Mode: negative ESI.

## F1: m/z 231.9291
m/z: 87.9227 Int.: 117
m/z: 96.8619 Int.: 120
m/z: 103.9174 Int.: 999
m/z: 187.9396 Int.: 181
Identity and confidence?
Reads as inorganic or metal-containing ion. Confidence 0.80. CE 30.

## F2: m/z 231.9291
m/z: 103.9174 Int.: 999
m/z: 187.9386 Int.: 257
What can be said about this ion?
Reads as inorganic or metal-containing ion. A better scan would help confirm this. Confidence 0.78. CE 30.

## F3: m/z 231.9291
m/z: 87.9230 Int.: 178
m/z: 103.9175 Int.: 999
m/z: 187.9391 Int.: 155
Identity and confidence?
Reads as inorganic or metal-containing ion. Confidence 0.80. CE 30.

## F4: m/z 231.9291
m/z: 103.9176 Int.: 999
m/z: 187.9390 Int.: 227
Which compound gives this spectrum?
Reads as inorganic or metal-containing ion. A better scan would help confirm this. Confidence 0.78. CE 30.

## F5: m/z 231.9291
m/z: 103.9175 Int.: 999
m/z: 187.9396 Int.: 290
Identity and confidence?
Reads as inorganic or metal-containing ion. A better scan would help confirm this. Confidence 0.78. CE 30.

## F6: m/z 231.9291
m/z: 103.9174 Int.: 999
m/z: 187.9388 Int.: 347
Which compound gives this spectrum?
Reads as inorganic or metal-containing ion. A better scan would help confirm this. Confidence 0.78. CE 30.

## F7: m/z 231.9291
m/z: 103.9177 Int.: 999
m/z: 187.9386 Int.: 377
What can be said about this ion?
Reads as inorganic or metal-containing ion. A better scan would help confirm this. Confidence 0.78. CE 30.

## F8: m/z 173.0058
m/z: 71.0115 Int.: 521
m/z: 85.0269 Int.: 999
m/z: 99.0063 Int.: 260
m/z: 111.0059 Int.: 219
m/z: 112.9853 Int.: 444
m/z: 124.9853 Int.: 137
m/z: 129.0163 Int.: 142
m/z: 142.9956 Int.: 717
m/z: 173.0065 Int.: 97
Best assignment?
Neutral losses: CO2 to 129.0163, C2H4O2 to 112.9853. CE 30.

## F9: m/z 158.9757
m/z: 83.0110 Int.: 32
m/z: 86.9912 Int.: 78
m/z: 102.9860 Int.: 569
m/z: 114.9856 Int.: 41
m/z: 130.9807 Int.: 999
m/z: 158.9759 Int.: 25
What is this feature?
Reads as magnesium adduct ion (MgC3H3O6-). Confidence 0.86. CE 30.

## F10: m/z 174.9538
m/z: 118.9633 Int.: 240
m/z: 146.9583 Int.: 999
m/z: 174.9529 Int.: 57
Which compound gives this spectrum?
Reads as calcium adduct ion (CaC3H3O6-). Confidence 0.89. CE 30.

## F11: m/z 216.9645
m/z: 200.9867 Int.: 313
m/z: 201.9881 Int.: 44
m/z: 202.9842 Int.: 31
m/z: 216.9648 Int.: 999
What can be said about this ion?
Reads as inorganic or metal-containing ion. A better scan would help confirm this. Confidence 0.77.

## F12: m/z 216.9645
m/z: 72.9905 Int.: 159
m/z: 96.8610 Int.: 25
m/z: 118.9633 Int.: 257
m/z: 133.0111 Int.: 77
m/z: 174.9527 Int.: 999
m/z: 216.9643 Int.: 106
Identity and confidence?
Reads as inorganic or metal-containing ion. Confidence 0.80. CE 30.

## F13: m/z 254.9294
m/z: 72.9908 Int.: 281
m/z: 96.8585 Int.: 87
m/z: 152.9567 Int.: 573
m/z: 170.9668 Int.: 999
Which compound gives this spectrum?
Reads as inorganic or metal-containing ion. Confidence 0.80. CE 30.

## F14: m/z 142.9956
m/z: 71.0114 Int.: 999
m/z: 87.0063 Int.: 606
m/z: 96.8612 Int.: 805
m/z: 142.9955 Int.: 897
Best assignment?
Main product ions: 87.0063 CH2F3O-, 71.0114 CH2F3-. Ion formula probably C3H2F3O3-. Confidence 0.74. CE 30.

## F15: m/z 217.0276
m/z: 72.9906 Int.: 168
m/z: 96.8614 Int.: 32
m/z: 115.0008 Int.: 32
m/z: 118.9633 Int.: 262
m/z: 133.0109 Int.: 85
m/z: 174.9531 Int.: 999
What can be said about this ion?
Reads as inorganic or metal-containing ion. Confidence 0.80. CE 30.
